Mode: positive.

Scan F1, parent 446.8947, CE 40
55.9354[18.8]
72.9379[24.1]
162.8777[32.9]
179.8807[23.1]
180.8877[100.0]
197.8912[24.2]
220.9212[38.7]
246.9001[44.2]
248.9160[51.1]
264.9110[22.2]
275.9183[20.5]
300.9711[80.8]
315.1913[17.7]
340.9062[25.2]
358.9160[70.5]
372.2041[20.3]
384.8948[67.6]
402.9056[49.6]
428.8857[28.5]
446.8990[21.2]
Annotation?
Reads as inorganic or metal-containing ion. Confidence 0.65. Retention 134 s.

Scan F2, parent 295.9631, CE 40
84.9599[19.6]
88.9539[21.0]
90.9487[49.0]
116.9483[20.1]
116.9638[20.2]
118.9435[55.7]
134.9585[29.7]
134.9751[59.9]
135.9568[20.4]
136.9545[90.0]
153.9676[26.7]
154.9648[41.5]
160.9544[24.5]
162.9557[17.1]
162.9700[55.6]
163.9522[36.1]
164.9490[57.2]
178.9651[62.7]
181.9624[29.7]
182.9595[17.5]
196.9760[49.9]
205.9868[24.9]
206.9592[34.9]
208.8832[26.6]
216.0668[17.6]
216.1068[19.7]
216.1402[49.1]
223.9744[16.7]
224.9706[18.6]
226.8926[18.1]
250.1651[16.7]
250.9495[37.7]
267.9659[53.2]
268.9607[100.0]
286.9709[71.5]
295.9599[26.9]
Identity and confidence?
Reads as inorganic or metal-containing ion. Confidence 0.65. The spectrum may be mixed. Retention 135 s.

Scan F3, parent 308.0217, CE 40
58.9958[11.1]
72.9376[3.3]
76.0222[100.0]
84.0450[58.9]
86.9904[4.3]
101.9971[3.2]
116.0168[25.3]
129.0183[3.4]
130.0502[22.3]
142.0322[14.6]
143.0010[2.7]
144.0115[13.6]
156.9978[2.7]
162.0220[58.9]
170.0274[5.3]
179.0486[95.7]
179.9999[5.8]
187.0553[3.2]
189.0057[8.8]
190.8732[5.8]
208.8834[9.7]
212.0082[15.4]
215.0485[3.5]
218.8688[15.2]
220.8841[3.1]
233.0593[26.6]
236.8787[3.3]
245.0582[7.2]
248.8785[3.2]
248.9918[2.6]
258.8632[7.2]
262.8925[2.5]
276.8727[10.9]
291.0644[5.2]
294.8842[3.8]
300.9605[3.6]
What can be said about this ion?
Low-mass fragments fit 84.0450 C4H6NO+. The spectrum may be mixed. Retention 135 s.

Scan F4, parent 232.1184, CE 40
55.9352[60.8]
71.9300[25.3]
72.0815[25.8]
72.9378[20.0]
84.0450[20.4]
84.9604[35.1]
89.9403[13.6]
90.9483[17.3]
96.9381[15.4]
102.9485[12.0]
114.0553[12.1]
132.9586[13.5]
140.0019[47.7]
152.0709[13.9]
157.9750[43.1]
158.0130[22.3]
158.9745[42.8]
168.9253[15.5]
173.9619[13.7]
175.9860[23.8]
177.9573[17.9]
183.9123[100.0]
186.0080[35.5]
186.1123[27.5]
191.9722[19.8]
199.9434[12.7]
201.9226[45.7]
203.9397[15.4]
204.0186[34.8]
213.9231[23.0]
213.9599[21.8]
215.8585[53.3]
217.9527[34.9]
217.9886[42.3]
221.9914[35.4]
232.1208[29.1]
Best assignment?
Low-mass fragments fit 114.0553 C5H8NO2+, 84.0450 C4H6NO+, 72.0815 C4H10N+. The spectrum may be mixed. Retention 136 s.

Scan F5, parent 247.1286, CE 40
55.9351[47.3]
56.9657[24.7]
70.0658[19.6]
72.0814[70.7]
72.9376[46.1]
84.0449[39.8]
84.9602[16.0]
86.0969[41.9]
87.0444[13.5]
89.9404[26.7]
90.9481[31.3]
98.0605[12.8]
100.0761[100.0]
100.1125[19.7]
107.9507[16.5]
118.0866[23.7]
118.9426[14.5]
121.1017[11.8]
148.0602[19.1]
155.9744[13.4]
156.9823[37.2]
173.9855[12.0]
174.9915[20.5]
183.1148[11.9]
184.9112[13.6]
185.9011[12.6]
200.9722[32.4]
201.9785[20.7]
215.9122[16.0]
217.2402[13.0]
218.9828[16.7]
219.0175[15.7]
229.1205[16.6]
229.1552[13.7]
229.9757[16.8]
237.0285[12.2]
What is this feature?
Tentative composition C10H19N2O5+. The spectrum may be mixed. Retention 139 s.

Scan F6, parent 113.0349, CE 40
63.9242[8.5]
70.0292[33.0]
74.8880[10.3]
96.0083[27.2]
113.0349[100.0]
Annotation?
Likely formula C4H4N2O2 ([M+H]+, ion C4H5N2O2+). Confidence 0.90. Retention 144 s.
Peak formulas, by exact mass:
- 70.0292 C3H4NO+ loss of HNCO
- 96.0083 C4H2NO2+ loss of NH3
- 113.0349 C4H5N2O2+ precursor
Possible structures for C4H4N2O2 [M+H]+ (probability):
- Uracil, O=c1cc[nH]c(=O)[nH]1, p=36%
- something else, p=64%

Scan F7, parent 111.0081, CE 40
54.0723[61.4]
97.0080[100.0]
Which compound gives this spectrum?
Tentative composition C5H3O3+. May be an in-source fragment. The spectrum may be mixed. Retention 148 s.

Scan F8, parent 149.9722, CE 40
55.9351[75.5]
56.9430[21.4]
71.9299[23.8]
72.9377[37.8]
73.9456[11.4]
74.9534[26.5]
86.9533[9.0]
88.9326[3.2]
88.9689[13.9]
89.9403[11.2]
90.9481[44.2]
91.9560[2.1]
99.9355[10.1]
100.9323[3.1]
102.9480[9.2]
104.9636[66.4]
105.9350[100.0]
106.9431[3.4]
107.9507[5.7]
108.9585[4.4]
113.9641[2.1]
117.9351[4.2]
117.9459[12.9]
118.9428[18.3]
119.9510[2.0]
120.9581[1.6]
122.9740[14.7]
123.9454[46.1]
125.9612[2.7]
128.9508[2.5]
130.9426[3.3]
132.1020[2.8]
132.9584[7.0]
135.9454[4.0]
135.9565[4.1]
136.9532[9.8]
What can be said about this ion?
Reads as inorganic or metal-containing ion. Confidence 0.80. The spectrum may be mixed. Retention 150 s.

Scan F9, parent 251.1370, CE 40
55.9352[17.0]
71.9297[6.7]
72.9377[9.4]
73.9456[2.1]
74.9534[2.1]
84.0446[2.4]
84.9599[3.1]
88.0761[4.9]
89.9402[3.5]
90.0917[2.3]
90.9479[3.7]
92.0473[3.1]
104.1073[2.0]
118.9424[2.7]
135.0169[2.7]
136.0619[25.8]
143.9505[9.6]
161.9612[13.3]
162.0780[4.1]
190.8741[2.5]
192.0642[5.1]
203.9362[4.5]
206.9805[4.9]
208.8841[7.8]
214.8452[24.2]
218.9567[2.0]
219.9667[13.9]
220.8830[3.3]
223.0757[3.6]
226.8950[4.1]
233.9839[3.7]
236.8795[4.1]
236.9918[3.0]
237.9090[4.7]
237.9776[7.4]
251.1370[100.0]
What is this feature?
Tentative composition C11H20N2NaO3+. Another ion of the same compound would help confirm this. Retention 151 s.

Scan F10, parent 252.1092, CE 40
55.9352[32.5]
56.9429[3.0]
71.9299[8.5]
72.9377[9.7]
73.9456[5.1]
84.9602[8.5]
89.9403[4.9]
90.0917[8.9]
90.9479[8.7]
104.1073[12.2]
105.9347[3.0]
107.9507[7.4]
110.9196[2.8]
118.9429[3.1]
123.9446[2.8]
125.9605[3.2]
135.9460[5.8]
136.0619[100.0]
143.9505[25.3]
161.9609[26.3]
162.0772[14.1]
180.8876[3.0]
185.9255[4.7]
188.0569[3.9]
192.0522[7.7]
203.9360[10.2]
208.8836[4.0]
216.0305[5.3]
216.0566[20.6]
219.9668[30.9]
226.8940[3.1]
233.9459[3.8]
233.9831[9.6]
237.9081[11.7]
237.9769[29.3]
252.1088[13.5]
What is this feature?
The ion is C10H14N5O3+. A better scan would help confirm this. The spectrum may be mixed. Retention 152 s.

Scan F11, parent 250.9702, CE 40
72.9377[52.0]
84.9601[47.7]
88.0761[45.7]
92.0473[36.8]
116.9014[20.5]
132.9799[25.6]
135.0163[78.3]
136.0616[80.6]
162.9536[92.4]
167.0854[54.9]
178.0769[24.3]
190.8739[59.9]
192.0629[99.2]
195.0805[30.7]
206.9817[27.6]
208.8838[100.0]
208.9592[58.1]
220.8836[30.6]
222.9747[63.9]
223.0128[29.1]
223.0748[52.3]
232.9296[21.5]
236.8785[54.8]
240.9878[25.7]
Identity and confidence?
Reads as inorganic or metal-containing ion. Confidence 0.80. The spectrum may be mixed. Retention 177 s.

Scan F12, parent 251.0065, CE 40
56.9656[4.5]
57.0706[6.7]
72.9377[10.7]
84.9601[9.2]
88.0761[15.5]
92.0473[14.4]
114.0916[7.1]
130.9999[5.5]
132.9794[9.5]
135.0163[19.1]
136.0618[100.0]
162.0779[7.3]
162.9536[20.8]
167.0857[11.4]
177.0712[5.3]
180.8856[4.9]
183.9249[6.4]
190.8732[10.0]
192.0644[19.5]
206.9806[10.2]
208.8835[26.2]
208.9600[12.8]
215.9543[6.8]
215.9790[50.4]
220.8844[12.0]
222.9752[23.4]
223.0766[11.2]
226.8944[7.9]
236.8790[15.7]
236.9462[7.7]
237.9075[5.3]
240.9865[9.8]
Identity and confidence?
Reads as inorganic or metal-containing ion. Confidence 0.65. The spectrum may be mixed. Retention 180 s.

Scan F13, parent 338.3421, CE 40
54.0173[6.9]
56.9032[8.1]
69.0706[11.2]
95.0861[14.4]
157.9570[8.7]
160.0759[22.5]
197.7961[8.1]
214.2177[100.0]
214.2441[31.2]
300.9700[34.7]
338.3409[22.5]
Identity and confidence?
Tentative composition C22H44NO+. Confidence 0.68. Retention 183 s.
Peak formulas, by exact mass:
- 69.0706 C5H9+
- 95.0861 C7H11+
- 214.2177 C13H28NO+ loss of C9H16
- 338.3409 C22H44NO+ precursor

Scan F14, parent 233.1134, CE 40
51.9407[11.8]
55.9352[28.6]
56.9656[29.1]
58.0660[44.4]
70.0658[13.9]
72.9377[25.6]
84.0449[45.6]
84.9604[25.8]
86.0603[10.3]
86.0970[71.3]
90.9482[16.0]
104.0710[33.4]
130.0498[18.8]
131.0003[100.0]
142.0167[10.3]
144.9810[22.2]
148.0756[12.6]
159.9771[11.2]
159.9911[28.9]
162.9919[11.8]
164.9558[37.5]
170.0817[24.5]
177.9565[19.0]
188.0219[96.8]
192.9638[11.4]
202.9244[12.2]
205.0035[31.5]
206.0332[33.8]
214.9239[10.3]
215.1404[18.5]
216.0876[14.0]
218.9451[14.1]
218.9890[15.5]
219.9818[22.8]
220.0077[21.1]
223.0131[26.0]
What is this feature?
Tentative composition C9H17N2O5+. This spectrum alone may not be enough to confirm it. Much of the strong signal is not assigned to this ion. The spectrum may be mixed. Retention 184 s.

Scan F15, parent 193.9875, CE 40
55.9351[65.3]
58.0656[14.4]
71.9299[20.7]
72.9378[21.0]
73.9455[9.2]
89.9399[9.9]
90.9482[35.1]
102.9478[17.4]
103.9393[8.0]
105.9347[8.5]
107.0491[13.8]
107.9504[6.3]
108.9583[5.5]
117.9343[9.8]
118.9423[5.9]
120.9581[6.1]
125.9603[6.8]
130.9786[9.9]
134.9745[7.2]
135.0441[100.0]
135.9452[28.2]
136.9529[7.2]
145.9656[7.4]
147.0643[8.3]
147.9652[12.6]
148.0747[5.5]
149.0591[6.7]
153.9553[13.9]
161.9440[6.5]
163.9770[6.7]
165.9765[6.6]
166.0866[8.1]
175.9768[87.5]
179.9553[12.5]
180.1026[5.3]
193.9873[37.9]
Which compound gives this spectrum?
Reads as inorganic or metal-containing ion. Confidence 0.80. The spectrum may be mixed. Retention 194 s.

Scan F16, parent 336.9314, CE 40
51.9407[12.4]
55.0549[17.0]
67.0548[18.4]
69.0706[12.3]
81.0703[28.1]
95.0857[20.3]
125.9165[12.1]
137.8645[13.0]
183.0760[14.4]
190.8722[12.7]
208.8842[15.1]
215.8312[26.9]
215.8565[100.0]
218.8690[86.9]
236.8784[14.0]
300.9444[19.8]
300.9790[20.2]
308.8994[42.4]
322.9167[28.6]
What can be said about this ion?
Reads as inorganic or metal-containing ion. Confidence 0.65. The spectrum may be mixed. Retention 195 s.

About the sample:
Species: Triticum aestivum
Acquired on: Thermo Q Exactive HF-X Orbitrap
Strain: Zhoumai 22
Method: positive polarity, C18
Material: grain
Extract: 80% methanol
Sample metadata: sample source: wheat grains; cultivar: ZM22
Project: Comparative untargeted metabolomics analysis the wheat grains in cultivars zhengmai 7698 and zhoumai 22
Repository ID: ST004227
